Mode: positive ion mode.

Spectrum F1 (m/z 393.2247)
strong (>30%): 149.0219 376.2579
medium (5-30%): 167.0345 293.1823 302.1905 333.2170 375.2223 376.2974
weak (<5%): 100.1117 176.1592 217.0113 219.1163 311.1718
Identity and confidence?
Best ion formula, uncertain: C22H33O6+. This scan alone may not settle the call. It comes off at 143 s.

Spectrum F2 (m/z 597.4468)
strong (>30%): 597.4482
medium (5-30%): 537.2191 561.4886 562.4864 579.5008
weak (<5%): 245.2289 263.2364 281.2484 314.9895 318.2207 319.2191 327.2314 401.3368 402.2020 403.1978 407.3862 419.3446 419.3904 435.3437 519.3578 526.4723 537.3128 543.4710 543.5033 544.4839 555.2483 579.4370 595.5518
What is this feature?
Ion formula C36H62NaO5+; adduct and structure open. Another ion of the same compound would help confirm this. It comes off at 157 s.

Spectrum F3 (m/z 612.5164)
strong (>30%): 559.4706 [C36H63O4+ loss of 2 H2O + NH3] 577.4810 [C36H65O5+ loss of H2O + NH3] 595.4885
medium (5-30%): 279.2324 [C18H31O2+] 375.3628 [C26H47O+] 391.3570 [C26H47O2+] 405.3722 [C27H49O2+] 435.3441 541.4607 [C36H61O3+ loss of H9NO3] 612.5145
weak (<5%): 185.1171 263.2368 277.2200 297.2423 [C18H33O3+] 315.2516 393.3720 403.3545 417.3324 421.3699 463.3780 523.4485 525.3686
Annotation?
Ion C36H70NO6+, likely [M+NH4]+ of C36H66O6; structure open. Confidence 0.86. It comes off at 144 s.

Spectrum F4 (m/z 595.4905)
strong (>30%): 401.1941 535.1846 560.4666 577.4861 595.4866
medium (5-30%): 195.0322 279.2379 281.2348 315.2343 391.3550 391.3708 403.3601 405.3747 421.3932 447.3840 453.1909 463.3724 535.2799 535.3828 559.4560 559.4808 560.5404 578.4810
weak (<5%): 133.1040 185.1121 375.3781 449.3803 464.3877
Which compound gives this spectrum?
Best ion formula, uncertain: C36H67O6+. This scan alone may not settle the call. It comes off at 144 s.

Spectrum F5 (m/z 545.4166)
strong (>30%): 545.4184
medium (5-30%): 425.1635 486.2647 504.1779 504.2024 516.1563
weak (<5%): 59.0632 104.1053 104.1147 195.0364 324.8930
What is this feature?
Best ion formula, uncertain: C32H58NaO5+. Another ion of the same compound would help confirm this. It comes off at 143 s.

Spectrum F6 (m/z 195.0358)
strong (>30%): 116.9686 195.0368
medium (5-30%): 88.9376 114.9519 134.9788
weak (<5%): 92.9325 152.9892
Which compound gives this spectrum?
Reads as inorganic or metal-containing ion. Confidence 0.80. It comes off at 145 s.

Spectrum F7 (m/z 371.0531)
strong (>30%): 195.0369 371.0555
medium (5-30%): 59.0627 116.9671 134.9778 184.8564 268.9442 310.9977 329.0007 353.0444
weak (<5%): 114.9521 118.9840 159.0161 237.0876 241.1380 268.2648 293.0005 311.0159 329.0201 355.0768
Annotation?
Reads as metal adduct ion. Confidence 0.78. It comes off at 146 s.

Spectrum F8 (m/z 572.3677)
strong (>30%): 513.2937 [C25H47NaO7P+ loss of C3H9N] 572.3665 [C28H56NNaO7P+ (precursor)]
weak (<5%): 104.1077 [C5H14NO+] 146.9797 367.3163 378.1751 378.2465 425.3323 443.2018 512.1974 512.3109 514.2671 519.4716 519.4890 528.1794 554.4769 555.4182 570.5542
What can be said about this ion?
Tentatively the lipid LPC 20:1 (C28H56NO7P, [M+Na]+). Another ion of the same compound would help confirm this. Confidence 0.52. It comes off at 157 s.

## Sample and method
Sample origin: Homo sapiens
Study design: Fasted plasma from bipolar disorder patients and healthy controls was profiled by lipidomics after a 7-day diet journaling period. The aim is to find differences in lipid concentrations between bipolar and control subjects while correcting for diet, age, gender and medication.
Material: fasted plasma
Clinical group: healthy control
Method: positive mode QTOF
Project: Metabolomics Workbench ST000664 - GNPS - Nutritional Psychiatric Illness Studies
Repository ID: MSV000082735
